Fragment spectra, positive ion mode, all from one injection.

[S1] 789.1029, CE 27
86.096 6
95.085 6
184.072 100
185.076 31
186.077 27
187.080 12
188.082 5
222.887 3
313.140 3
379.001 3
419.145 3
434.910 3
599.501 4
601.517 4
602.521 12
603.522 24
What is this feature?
Small ions: 95.085 C7H11+, 86.096 C5H12N+. Retention time: 10.5 min.

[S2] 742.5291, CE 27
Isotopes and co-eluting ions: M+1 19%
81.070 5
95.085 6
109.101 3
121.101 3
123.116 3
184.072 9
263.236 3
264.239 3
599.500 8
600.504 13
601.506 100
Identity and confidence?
Precursor loses C2H8NO4P to 601.506. Ion formula probably C41H75NO8P+. What was isolated is the M+2 isotope of that ion. Retention time: 10.5 min.

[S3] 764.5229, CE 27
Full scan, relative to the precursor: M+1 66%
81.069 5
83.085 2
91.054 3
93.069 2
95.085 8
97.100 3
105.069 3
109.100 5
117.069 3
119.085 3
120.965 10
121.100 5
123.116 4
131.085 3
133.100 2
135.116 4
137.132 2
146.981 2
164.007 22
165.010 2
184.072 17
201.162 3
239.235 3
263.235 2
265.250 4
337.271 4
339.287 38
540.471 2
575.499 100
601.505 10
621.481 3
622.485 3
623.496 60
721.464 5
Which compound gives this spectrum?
Ion formula probably C41H76NNaO8P+. Retention time: 10.5 min.

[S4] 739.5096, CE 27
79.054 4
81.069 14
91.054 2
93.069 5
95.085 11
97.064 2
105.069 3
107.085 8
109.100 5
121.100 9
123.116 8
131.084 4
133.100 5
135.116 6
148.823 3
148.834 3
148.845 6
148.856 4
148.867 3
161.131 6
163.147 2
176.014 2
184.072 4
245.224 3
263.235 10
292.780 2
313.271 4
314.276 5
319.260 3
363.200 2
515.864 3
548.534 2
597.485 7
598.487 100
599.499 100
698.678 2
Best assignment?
Precursor loses C2H8NO4P to 598.487. Ion formula probably C41H73NO8P+. What was isolated is the M+1 isotope of that ion. Retention time: 10.5 min.

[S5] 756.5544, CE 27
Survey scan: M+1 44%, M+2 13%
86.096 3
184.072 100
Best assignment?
C42H79NO8P+; most likely C42H78NO8P as [M+H]+. No structure assigned. Retention time: 10.5 min.

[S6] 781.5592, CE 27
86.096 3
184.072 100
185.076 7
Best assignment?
Probably PC 36:5, C44H78NO8P, as [M+H]+. What was isolated is the M+1 isotope of that ion. Retention time: 10.5 min.

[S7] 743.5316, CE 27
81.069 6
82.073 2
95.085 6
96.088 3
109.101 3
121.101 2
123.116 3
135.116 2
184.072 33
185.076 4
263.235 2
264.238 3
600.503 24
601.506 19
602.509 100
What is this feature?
Precursor loses C2H8NO4P to 602.509. Small ions: 95.085 C7H11+, 81.069 C6H9+. Candidate ion formulas, none certain: C40H76N2O8P+, score 0.09. Retention time: 10.5 min.

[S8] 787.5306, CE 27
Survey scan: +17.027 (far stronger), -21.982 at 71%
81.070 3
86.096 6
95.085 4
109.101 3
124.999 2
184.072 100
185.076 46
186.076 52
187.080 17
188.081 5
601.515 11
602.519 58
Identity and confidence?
Ion formula C42H77NO10P+; adduct and structure open. What was isolated is the M+1 isotope of that ion. Retention time: 10.5 min.

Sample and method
Organism or sample type: Helicoverpa armigera
Mass spectrometer: Thermo Fusion Tribrid Orbitrap
Time: mid response (12-24 h)
Material: whole larvae
Method: positive mode
Treatment: artificial diet (control)
Medium: artificial diet
Sample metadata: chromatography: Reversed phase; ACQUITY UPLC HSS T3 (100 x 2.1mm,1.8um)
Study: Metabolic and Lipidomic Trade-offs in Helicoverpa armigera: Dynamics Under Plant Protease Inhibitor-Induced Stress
